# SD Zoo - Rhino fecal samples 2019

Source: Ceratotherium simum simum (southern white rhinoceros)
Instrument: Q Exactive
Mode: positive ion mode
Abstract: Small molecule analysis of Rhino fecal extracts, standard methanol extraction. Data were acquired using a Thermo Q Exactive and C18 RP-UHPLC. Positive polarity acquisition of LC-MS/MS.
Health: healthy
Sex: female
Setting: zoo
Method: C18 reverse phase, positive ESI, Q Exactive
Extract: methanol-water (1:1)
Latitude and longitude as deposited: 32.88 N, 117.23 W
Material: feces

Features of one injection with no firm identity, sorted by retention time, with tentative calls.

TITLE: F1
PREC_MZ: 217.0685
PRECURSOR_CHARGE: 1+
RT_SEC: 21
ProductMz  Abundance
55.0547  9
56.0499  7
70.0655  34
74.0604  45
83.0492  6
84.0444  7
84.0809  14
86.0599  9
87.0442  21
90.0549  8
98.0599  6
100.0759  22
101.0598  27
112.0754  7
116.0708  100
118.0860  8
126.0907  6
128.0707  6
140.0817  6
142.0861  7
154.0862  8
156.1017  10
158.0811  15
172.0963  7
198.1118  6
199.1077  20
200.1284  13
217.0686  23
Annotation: Fragments with one fitting formula: 140.0817 C6H10N3O+, 112.0754 C6H10NO+, 101.0598 C5H9O2+, 98.0599 C5H8NO+, 87.0442 C4H7O2+, 86.0599 C4H8NO+, 84.0444 C4H6NO+, 74.0604 C3H8NO+, 70.0655 C4H8N+, 56.0499 C3H6N+, 55.0547 C4H7+. Commonly read as 70.0655 (proline immonium), though other structures fit.

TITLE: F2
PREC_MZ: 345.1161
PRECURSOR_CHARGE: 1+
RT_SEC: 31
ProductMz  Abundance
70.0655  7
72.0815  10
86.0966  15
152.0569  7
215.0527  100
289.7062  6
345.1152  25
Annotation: Fragments with one fitting formula: 86.0966 C5H12N+, 70.0655 C4H8N+.

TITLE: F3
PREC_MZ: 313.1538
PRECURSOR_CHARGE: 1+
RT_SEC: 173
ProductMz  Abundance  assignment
64.0507  5
107.0492  14  C7H7O+
120.0810  100  C8H10N+
123.0440  21  C7H7O2+
145.0645  8  C10H9O+
167.2172  7
186.9892  6
196.0262  7
209.8901  6
Annotation: [M+H]+ of C18H20N2O3; probably Phe-Phe, NC(Cc1ccccc1)C(=O)NC(Cc1ccccc1)C(=O)O or a near isomer. Confidence 0.86.
Chance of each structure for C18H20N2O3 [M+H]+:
- Phe-Phe, NC(Cc1ccccc1)C(=O)NC(Cc1ccccc1)C(=O)O (0.86)
- none of these (0.14)

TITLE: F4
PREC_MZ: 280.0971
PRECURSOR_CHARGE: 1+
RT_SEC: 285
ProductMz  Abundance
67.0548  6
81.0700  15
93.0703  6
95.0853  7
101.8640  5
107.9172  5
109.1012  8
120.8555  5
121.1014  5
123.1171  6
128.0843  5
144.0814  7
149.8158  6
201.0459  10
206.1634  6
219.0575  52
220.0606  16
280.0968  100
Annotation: Ion formula probably C18H16OP+. What was isolated is the M+1 isotope of that ion.
